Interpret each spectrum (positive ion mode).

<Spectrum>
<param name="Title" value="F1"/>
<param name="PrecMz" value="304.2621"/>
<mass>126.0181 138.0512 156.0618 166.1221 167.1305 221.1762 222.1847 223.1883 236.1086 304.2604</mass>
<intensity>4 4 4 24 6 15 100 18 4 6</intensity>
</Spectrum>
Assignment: Formula candidates: C20H34NO+ (47% of fragment height). If right, neutral C20H33NO, [M+H]+. If C20H34NO+: peaks explained: 222.1847 C14H24NO+, 166.1221 C10H16NO+. It comes off at 5.0 min.

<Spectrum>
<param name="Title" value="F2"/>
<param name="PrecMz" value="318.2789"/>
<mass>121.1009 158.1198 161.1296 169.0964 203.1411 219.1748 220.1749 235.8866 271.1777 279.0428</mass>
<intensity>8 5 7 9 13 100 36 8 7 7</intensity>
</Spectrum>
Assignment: Ion formula probably C21H36NO+. This scan alone may not settle the call. (p = 0.74). It comes off at 5.0 min.
Peaks:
- 121.1009 C9H13+
- 203.1411 C14H19O+
- 219.1748 C15H23O+ (loss of C6H13N)

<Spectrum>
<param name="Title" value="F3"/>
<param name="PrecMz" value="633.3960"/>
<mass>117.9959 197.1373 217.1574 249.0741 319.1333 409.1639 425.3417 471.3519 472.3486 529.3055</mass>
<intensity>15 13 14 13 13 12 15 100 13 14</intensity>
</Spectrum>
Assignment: The ion is C36H57O9+. This scan alone may not settle the call. It comes off at 5.0 min.

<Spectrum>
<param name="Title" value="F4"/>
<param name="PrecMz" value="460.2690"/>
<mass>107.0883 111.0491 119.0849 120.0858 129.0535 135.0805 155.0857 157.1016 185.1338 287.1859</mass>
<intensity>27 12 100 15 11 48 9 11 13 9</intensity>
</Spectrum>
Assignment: Ion formula probably C26H38NO6+. (p = 0.70). It comes off at 5.4 min.
Peaks:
- 119.0849 C9H11+
- 129.0535 C6H9O3+
- 135.0805 C9H11O+
- 155.0857 C12H11+
- 157.1016 C12H13+
- 185.1338 C14H17+
- 287.1859 C15H27O5+

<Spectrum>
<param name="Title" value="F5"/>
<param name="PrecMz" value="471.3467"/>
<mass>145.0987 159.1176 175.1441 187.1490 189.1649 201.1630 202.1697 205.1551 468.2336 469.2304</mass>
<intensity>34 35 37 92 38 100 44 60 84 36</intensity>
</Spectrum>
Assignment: The ion is C30H47O4+. Much of the strong signal is not assigned to this ion. It comes off at 5.4 min.

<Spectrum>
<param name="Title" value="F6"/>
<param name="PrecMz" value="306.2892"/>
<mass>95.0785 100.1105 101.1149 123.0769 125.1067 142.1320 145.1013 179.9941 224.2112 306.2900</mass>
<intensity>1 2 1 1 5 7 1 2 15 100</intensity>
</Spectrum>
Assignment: Tentatively 1,2,3-tricyclohexylguanidine, C1CCC(N=C(NC2CCCCC2)NC2CCCCC2)CC1 (C19H35N3, [M+H]+). (p = 0.60). It comes off at 5.4 min.
Peaks:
- 125.1067 C7H13N2+
- 145.1013 C11H13+
- 224.2112 C13H26N3+ (loss of C6H10)
- 306.2900 precursor
Chance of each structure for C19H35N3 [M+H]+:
- 1,2,3-tricyclohexylguanidine, C1CCC(N=C(NC2CCCCC2)NC2CCCCC2)CC1, p=0.60
- something else, p=0.40

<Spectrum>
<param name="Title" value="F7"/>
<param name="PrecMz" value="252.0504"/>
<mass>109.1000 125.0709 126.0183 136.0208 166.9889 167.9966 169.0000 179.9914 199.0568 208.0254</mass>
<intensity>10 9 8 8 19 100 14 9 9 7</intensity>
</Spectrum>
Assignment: Ion formula probably C12H14NOS2+. This scan alone may not settle the call. Much of the strong signal is not assigned to this ion. It comes off at 5.5 min.

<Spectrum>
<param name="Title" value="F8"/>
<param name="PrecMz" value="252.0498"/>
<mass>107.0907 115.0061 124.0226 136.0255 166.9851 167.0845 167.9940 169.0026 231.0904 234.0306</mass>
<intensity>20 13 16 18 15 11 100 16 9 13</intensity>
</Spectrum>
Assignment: Ion formula probably C12H14NOS2+. (p = 0.70). It comes off at 5.6 min.
Peaks:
- 124.0226 C6H6NS+
- 136.0255 C4H10NS2+
- 167.9940 C7H6NS2+ (loss of C5H8O)

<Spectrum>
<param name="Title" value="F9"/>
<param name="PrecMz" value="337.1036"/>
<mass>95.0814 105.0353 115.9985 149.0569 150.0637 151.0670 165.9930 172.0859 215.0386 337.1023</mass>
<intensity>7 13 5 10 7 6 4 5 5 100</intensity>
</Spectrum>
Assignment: Ion formula probably C18H18NaO5+. This ion alone may not settle the call. It comes off at 5.6 min.

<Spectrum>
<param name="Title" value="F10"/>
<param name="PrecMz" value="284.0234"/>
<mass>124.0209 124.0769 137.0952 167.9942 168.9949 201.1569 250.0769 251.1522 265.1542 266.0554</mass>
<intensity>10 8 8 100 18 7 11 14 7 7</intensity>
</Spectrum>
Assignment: Formula candidates: C8H11FNO7S+ (50% of fragment height). It comes off at 5.7 min.

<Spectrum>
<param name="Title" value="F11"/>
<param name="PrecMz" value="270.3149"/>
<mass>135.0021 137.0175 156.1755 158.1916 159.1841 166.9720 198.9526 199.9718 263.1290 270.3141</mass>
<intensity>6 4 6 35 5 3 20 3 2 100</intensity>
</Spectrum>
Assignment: The ion is C18H40N+. It comes off at 5.8 min.

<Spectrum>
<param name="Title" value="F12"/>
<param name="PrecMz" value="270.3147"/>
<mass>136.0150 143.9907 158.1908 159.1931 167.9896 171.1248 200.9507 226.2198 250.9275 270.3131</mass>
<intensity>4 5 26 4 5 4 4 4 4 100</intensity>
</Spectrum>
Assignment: Ion formula probably C18H40N+. It comes off at 5.8 min.

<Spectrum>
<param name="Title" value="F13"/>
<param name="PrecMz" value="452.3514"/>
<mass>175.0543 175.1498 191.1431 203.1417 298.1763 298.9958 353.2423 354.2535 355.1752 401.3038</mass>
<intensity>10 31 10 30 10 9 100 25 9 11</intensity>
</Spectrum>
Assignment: Ion formula probably C30H46NO2+. This scan alone may not settle the call. It comes off at 5.8 min.

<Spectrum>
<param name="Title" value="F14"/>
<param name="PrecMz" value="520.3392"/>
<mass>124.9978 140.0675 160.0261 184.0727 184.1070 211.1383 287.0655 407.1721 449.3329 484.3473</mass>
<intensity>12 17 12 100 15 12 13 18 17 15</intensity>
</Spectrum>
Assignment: Tentatively the lipid LPC 18:2 (C26H50NO7P, [M+H]+). It comes off at 5.9 min.

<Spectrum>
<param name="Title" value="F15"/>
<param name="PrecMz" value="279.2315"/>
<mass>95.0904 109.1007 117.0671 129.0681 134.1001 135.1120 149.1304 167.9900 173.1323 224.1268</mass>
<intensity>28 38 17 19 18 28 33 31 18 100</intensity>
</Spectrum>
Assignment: Ion formula probably C18H31O2+. Much of the strong signal is not assigned to this ion. It comes off at 6.0 min.

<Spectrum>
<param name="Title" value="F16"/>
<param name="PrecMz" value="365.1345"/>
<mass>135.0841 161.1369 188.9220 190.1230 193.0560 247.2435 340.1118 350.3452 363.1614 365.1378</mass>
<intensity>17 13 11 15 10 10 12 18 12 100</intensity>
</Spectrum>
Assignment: The ion is C20H22NaO5+. This ion alone may not settle the call. It comes off at 6.2 min.

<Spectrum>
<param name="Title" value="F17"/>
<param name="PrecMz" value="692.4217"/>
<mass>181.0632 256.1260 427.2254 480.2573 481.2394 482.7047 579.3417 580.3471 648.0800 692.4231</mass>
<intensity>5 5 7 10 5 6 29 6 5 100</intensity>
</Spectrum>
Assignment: Ion formula probably C33H59N5NaO9+. This ion alone may not settle the call. (p = 0.72). It comes off at 6.4 min.

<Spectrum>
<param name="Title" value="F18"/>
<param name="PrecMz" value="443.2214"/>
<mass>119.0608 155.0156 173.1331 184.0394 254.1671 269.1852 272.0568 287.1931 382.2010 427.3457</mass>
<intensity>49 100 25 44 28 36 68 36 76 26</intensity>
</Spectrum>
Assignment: Low-mass fragments fit 173.1331 C13H17+. It comes off at 6.6 min.

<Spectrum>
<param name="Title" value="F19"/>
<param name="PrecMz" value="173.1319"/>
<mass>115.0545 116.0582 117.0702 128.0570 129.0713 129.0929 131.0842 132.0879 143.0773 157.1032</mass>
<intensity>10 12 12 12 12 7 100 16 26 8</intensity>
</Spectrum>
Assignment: The ion is C13H17+. This scan alone may not settle the call. (p = 0.98). It comes off at 6.7 min.
Peaks:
- 115.0545 C9H7+ (loss of C4H10)
- 117.0702 C9H9+ (loss of C4H8)
- 131.0842 C10H11+ (loss of C3H6)
Chance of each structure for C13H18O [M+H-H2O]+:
- 4-(4-propan-2-ylphenyl)but-3-en-2-ol, CC(O)C=Cc1ccc(C(C)C)cc1, p=0.05
- 2-(5,6,7,8-tetrahydronaphthalen-2-yl)propan-2-ol, CC(C)(O)c1ccc2c(c1)CCCC2, p=0.05
- something else, p=0.90

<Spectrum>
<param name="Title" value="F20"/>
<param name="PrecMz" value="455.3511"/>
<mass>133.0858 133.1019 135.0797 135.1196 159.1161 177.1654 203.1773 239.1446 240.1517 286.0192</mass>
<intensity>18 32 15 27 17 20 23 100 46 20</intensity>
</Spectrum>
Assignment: The ion is C30H47O3+. It comes off at 6.7 min.

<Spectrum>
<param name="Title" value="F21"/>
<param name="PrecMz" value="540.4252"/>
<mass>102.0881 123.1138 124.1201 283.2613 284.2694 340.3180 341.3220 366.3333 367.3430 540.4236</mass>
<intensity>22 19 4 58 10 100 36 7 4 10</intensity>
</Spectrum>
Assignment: C31H58NO6+; most likely C31H57NO6 as [M+H]+. No structure assigned. (p = 0.79). It comes off at 6.9 min.
Peaks:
- 283.2613 C18H35O2+
- 340.3180 C21H42NO2+
- 366.3333 C23H44NO2+
- 540.4236 precursor
Chance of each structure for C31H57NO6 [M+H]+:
- CCCCCCCCCCCCCCCC(=O)OCCN1C(C)(C)CC(OC(=O)CCC(=O)O)CC1(C)C (in silico), p=0.23
- something else, p=0.77

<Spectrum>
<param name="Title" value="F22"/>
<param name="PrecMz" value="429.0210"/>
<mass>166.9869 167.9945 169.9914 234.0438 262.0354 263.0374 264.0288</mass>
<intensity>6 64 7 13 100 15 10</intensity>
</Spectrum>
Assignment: Formula candidates: C10H15N4O11P2+ (88% of fragment height). It comes off at 6.9 min.

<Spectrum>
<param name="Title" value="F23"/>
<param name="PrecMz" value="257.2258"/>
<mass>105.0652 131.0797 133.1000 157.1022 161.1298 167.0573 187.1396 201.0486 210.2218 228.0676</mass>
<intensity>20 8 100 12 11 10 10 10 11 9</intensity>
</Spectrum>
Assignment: Low-mass fragments fit 157.1022 C12H13+. Formula candidates: C19H29+ (28% of fragment height). It comes off at 7.0 min.

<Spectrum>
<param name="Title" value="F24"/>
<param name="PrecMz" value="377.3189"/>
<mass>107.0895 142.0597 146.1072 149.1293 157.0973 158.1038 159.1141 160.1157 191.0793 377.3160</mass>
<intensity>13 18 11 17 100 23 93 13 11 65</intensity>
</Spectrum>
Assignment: Low-mass fragments fit 142.0597 C5H8N3O2+. It comes off at 7.2 min.

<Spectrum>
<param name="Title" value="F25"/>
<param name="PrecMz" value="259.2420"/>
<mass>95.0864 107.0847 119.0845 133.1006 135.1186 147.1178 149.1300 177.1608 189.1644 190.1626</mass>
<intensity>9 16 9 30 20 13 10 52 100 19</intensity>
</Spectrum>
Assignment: The ion is C19H31+. This scan alone may not settle the call. (p = 0.98). It comes off at 7.5 min.
Peaks:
- 95.0864 C7H11+
- 107.0847 C8H11+
- 119.0845 C9H11+
- 133.1006 C10H13+
- 147.1178 C11H15+
- 189.1644 C14H21+ (loss of C5H10)
Chance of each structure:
- 5alpha-Androstan-3beta-ol, CC12CCCC1C1CCC3CC(O)CCC3(C)C1CC2 as [M+H-H2O]+, p=0.08
- CCCC=CC=C(C)C=CC1=C(C)CCCC1(C)C as [M+H]+, p=0.05
- something else, p=0.87

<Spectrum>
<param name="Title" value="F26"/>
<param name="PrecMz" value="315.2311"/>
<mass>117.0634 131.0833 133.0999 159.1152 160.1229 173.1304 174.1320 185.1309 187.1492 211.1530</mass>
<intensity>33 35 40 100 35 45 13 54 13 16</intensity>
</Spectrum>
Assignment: C21H31O2+; most likely C21H30O2 as [M+H]+. No structure assigned. Much of the strong signal is not assigned to this ion. It comes off at 7.6 min.

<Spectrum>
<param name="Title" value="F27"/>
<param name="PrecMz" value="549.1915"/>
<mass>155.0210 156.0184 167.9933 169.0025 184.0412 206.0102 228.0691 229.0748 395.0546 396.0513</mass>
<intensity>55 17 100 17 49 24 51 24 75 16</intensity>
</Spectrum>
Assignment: C27H37N2O4S3+; most likely C27H36N2O4S3 as [M+H]+. No structure assigned. (p = 0.74). It comes off at 7.7 min.
Peaks:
- 167.9933 C7H6NS2+
- 184.0412 C8H10NO2S+
- 206.0102 C10H8NS2+
- 228.0691 C10H14NO3S+
- 395.0546 C17H19N2O3S3+

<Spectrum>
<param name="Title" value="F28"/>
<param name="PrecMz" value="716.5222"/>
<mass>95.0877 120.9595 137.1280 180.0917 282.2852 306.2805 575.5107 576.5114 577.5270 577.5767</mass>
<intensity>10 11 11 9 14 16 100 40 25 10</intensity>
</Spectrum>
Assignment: The ion is C39H75NO8P+. It comes off at 7.9 min.

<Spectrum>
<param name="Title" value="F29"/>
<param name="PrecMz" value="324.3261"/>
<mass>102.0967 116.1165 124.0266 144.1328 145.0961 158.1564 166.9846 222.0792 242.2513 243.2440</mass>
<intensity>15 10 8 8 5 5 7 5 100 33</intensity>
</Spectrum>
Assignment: The ion is C21H42NO+. This scan alone may not settle the call. Much of the strong signal is not assigned to this ion. It comes off at 8.0 min.

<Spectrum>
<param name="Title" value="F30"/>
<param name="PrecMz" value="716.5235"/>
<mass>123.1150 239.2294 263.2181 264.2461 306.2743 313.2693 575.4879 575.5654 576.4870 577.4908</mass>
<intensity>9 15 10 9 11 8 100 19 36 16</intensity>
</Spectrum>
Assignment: Ion formula probably C39H75NO8P+. It comes off at 8.1 min.

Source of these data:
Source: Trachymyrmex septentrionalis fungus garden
Acquired on: maXis
Latitude and longitude as deposited: 33.08 N, 81.77 W
Extract: dichloromethane-methanol 2:1
Method: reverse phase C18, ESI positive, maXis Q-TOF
Material: fungus garden
Study: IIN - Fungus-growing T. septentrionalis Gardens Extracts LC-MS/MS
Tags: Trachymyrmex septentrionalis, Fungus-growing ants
